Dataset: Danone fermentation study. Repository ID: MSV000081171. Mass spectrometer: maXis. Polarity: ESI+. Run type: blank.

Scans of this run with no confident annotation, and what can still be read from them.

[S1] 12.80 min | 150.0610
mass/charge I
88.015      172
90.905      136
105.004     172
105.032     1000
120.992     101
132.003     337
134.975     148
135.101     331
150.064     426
Neutral losses: C2H7N to 105.004.

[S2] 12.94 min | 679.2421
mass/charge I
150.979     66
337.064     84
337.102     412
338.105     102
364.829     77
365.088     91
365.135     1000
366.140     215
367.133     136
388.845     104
Ion C35H35N8O5S+, likely [M+H]+ of C35H34N8O5S; structure open. This scan alone may not settle the call.
Ranked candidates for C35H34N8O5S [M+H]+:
  [C-]#[N+]C(=Cc1cc2c(s1)-c1ccc(N(C)CCOC(=O)NCc3ccc(COc4nc(N)nc5nc[nH]c45)cc3)cc1C2(C)C)C(=O)OC, p=0.22
  COC(=O)C(C#N)=Cc1cc2c(s1)-c1ccc(N(C)CCOC(=O)NCc3ccc(COc4nc(N)nc5nc[nH]c45)cc3)cc1C2(C)C, p=0.11
  other, p=0.67

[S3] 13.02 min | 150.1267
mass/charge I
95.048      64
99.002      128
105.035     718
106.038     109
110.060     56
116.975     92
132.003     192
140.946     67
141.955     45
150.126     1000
Ion formula probably C10H16N+.
